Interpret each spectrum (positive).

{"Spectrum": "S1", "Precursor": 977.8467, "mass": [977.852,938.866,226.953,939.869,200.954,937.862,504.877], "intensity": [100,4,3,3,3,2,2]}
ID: Likely siloxane background ion. A better scan would help confirm this. Estimated probability 0.93. RT 14.2 min.

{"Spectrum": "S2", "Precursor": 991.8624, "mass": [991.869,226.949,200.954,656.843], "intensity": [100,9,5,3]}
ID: Likely siloxane background ion. A better scan would help confirm this. Estimated probability 0.93. RT 14.6 min.

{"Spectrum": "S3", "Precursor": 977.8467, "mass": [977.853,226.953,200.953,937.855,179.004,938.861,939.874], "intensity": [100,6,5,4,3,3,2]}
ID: Likely siloxane background ion. A better scan would help confirm this. Estimated probability 0.93. RT 13.3 min.

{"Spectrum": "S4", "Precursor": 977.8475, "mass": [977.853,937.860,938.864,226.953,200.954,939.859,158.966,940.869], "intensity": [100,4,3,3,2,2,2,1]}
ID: Likely siloxane background ion. A better scan would help confirm this. Estimated probability 0.93. RT 14.2 min.

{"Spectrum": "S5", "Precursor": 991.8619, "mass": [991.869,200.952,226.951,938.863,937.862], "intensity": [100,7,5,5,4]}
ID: Likely siloxane background ion. A better scan would help confirm this. Estimated probability 0.93. RT 14.5 min.

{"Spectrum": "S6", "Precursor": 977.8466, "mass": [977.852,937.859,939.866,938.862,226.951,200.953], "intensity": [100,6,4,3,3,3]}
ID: Likely siloxane background ion. A better scan would help confirm this. Estimated probability 0.93. RT 14.0 min.

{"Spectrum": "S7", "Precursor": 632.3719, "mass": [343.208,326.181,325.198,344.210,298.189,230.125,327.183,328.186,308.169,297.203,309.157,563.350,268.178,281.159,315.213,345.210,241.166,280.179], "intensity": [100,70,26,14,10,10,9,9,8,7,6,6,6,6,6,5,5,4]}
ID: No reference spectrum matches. Ranked ion formulas (unconfirmed): C35H55NO7P+ 0.13. RT 8.5 min.

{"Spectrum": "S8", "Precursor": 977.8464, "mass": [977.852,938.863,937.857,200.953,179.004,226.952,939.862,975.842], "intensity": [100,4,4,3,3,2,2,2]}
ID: Likely siloxane background ion. A better scan would help confirm this. Estimated probability 0.93. RT 13.3 min.

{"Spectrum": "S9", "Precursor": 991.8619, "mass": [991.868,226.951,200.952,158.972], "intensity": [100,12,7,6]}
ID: Likely siloxane background ion. A better scan would help confirm this. Estimated probability 0.93. RT 14.3 min.

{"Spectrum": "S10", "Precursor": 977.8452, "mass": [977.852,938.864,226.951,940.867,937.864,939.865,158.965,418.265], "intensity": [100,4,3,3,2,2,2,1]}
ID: Likely siloxane background ion. A better scan would help confirm this. Estimated probability 0.92. RT 13.9 min.

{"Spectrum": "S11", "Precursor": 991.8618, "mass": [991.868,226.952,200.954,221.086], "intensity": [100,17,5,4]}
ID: Likely siloxane background ion. A better scan would help confirm this. Estimated probability 0.93. RT 13.8 min.

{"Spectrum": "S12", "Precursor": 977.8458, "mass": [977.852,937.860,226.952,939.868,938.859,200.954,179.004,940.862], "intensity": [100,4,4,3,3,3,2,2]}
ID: Likely siloxane background ion. A better scan would help confirm this. Estimated probability 0.92. RT 13.8 min.

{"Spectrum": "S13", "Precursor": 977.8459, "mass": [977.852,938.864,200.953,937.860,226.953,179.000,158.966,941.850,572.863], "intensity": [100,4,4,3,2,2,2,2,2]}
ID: Likely siloxane background ion. A better scan would help confirm this. Estimated probability 0.93. RT 14.1 min.

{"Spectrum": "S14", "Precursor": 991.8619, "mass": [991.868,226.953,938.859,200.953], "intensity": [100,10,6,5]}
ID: Likely siloxane background ion. A better scan would help confirm this. Estimated probability 0.93. RT 14.4 min.

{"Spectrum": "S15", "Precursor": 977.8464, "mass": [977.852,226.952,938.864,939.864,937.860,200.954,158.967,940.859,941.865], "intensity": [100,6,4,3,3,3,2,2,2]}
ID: Likely siloxane background ion. A better scan would help confirm this. Estimated probability 0.92. RT 13.4 min.

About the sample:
Organism: Streptomyces
MS platform: Bruker maXis ESI Quadrupole TOF
Study design: Extracts of many Streptomyces strains, mostly insect-associated, were profiled by untargeted LC-MS metabolomics to compare chemical diversity. Each run is a different strain grown on agar, so the design is a strain survey without defined replicate groups.
Material: agar culture extract
Extract: methanol, solid phase extraction
Medium: YPM agar
